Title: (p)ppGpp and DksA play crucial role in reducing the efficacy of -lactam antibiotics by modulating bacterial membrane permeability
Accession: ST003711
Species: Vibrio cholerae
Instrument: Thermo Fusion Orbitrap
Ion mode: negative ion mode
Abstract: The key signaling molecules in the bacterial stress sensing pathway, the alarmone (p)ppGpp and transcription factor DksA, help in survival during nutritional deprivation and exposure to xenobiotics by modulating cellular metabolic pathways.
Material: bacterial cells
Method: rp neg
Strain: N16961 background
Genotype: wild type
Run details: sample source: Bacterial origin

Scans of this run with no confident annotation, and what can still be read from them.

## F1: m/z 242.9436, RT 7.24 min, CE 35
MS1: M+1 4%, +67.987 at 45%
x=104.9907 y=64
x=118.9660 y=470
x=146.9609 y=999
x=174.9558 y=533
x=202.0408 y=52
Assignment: Likely inorganic or metal-containing ion. This scan alone may not settle the call.

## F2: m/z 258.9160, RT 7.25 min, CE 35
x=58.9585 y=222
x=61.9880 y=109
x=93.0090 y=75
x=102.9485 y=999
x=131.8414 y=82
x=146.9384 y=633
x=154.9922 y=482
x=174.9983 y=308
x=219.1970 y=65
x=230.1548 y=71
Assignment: Likely inorganic or metal-containing ion. The spectrum may be mixed.

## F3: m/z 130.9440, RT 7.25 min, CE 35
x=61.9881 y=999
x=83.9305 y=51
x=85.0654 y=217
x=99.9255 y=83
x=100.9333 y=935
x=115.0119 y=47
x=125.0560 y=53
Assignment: Likely inorganic or metal-containing ion. The spectrum may be mixed.

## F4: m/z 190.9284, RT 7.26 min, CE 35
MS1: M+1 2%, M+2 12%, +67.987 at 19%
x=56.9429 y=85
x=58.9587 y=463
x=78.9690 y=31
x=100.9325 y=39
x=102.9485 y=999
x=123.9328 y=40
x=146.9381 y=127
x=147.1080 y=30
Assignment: Likely inorganic or metal-containing ion.

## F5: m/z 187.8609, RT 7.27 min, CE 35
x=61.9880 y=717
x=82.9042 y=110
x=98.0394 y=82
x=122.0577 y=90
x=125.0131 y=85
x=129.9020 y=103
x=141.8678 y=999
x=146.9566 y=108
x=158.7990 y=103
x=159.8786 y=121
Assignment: Likely inorganic or metal-containing ion.

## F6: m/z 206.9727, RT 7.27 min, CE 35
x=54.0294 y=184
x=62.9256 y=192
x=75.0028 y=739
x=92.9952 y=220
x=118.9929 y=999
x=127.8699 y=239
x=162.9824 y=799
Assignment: Likely inorganic or metal-containing ion. This scan alone may not settle the call.

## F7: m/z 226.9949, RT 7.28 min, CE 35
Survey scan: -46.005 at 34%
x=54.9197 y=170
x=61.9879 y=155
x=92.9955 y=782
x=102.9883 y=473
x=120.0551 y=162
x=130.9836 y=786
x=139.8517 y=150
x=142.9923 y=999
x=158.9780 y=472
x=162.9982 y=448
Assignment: Best ion formula, uncertain: C5H2F7O2-. The call may need more than this one scan. Much of the strong signal is not assigned to this ion.

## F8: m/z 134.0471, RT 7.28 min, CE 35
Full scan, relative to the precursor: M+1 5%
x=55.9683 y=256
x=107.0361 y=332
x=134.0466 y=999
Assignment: Ion C5H4N5-, likely [M-H]- of C5H5N5; structure open. This scan alone may not settle the call.
Annotated peaks: 107.0361 C4H3N4- (loss of HCN); 134.0466 precursor
Possible structures for C5H5N5 [M-H]- (probability): 0.29 Adenine, Nc1nc[nH]c2ncnc1-2; 0.71 other

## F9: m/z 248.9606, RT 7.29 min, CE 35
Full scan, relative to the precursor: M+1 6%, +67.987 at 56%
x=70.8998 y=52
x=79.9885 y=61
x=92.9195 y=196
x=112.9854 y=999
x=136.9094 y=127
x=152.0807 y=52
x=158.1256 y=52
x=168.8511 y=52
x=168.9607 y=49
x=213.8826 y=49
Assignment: Likely inorganic or metal-containing ion. This scan alone may not settle the call.

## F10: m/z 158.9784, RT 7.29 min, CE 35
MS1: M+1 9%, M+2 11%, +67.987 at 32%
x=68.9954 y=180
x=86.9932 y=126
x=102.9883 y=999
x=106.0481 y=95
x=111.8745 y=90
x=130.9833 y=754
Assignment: Reads as magnesium adduct ion (MgC3H3O6-).

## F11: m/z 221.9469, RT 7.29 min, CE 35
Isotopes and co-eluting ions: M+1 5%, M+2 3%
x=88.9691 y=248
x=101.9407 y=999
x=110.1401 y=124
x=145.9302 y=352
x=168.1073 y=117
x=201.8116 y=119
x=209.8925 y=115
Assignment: Likely inorganic or metal-containing ion.

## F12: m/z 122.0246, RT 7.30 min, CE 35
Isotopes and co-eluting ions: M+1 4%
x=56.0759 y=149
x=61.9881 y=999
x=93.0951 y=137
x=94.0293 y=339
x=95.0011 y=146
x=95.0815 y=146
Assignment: Best ion formula, uncertain: C6H4NO2-. This scan alone may not settle the call. Much of the strong signal is not assigned to this ion.

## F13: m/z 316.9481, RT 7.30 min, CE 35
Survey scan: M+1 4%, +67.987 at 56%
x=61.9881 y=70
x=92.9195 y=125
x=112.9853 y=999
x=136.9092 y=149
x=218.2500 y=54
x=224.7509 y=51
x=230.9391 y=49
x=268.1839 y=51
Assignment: Likely inorganic or metal-containing ion.

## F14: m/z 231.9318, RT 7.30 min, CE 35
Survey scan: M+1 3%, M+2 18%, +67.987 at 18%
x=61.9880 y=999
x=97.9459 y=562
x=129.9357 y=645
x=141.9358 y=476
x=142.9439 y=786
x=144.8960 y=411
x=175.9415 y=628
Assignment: Likely inorganic or metal-containing ion.

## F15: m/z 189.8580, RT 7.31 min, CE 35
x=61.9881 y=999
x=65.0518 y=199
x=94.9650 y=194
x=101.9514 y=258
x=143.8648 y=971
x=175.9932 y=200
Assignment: Likely inorganic or metal-containing ion. This scan alone may not settle the call.

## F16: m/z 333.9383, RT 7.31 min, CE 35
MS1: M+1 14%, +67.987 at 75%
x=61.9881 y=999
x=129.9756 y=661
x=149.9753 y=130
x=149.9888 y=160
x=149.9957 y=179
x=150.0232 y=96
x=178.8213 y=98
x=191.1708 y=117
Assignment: Reads as salt cluster ion (C4NO7F6Na2-).

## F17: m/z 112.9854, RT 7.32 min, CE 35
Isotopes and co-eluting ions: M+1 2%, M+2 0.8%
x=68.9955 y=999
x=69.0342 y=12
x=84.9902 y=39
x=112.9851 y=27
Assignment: Likely Trifluoroacetic acid, O=C(O)C(F)(F)F (C2HF3O2, [M-H]-).
Annotated peaks: 68.9955 CF3- (loss of CO2); 112.9851 precursor
Possible structures for C2HF3O2 [M-H]- (probability): 0.81 Trifluoroacetic acid, O=C(O)C(F)(F)F; 0.19 other

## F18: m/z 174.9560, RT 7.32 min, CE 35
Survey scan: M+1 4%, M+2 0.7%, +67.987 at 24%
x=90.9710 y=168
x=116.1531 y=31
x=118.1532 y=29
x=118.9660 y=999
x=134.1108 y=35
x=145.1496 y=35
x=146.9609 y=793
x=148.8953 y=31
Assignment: Reads as calcium adduct ion (CaC3H3O6-).

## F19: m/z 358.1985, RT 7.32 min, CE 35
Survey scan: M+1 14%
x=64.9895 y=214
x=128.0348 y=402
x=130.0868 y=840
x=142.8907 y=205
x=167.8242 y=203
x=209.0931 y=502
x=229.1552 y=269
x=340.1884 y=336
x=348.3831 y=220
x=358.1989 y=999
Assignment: Ion C16H28N3O6-, likely [M-H]- of C16H29N3O6; structure open.
Annotated peaks: 128.0348 C5H6NO3-; 130.0868 C6H12NO2-; 209.0931 C10H13N2O3- (loss of C6H15NO3); 229.1552 C11H21N2O3- (loss of C5H7NO3); 358.1989 precursor
Possible structures for C16H29N3O6 [M-H]- (probability): 0.17 CCCC(NC(=O)C(CC(C)C)NC(=O)CCC(N)C(=O)O)C(=O)O; 0.13 Glu-Val-Leu, CC(C)CC(NC(=O)C(NC(=O)C(N)CCC(=O)O)C(C)C)C(=O)O; 0.11 Asp-Ile-Leu, CCC(C)C(NC(=O)C(N)CC(=O)O)C(=O)NC(CC(C)C)C(=O)O; 0.03 CC(C)CC(NC(=O)C(NC(=O)CCC(N)C(=O)O)C(C)C)C(=O)O (in silico); 0.56 other

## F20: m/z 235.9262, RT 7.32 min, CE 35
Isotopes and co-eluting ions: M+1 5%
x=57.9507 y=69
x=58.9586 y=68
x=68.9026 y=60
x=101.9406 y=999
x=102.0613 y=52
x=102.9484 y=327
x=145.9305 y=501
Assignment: Likely inorganic or metal-containing ion.

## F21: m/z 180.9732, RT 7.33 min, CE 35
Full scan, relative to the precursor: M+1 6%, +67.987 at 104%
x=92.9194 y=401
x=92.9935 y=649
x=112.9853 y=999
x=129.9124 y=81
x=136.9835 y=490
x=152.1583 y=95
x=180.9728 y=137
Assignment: Likely Trifluoroacetic acid, O=C(O)C(F)(F)F (C2HF3O2, [M-H+HCOONa]-). This ion alone may not settle the call.
Annotated peaks: 112.9853 C2F3O2- (loss of CHNaO2); 136.9835 C2HF3NaO2- (loss of CO2); 180.9728 precursor

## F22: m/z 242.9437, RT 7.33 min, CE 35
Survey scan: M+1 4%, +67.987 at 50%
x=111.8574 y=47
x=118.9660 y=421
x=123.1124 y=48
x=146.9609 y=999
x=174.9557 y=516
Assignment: Likely inorganic or metal-containing ion. This scan alone may not settle the call.

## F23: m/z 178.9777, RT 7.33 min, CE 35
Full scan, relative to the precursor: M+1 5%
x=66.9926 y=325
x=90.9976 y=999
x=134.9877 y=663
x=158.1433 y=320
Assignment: Likely inorganic or metal-containing ion. This scan alone may not settle the call.

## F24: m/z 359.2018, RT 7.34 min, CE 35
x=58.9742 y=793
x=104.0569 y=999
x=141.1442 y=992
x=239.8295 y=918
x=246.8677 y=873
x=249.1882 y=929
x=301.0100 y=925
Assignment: The ion is C16H28N3O6-. What was isolated is the M+1 isotope of that ion.

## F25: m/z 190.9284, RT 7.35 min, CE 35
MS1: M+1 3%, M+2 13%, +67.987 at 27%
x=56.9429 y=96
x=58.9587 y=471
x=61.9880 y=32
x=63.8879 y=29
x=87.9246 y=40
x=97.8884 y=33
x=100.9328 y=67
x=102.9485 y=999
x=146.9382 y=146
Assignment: Likely inorganic or metal-containing ion.

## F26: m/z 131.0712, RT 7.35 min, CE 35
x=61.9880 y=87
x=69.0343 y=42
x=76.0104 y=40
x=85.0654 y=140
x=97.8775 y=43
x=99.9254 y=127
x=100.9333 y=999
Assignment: Likely inorganic or metal-containing ion. The spectrum may be mixed.

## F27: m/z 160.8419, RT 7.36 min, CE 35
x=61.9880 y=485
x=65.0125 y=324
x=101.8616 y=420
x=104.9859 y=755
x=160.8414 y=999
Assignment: Likely inorganic or metal-containing ion. This scan alone may not settle the call.

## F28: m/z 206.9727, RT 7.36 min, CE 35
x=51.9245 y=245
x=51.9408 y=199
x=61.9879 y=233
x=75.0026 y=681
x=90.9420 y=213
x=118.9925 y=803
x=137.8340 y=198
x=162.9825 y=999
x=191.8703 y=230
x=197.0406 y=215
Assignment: Likely inorganic or metal-containing ion. This scan alone may not settle the call.

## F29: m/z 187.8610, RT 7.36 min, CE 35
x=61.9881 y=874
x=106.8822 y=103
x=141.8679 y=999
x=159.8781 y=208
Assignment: Likely inorganic or metal-containing ion.

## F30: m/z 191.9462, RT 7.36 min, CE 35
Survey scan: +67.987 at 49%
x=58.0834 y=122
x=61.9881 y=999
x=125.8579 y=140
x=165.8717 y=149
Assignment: Likely inorganic or metal-containing ion. This scan alone may not settle the call.

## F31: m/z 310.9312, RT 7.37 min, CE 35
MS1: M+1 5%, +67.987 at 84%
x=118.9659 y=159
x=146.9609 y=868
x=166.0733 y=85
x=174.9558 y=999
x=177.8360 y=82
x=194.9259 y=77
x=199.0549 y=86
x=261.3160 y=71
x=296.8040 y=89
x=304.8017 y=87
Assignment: Likely inorganic or metal-containing ion.

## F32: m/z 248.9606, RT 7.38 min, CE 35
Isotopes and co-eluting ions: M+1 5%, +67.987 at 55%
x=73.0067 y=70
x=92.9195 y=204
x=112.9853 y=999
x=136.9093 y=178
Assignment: Likely inorganic or metal-containing ion. This scan alone may not settle the call.

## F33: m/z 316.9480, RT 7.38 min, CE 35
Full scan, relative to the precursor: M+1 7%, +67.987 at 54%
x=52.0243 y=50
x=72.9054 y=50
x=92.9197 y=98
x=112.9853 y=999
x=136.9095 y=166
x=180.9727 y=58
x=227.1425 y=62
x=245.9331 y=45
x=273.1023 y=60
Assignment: Likely inorganic or metal-containing ion.

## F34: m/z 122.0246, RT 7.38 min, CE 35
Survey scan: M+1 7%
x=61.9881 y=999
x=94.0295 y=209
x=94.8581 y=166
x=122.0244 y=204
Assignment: Best ion formula, uncertain: C6H4NO2-. This scan alone may not settle the call. Much of the strong signal is not assigned to this ion.
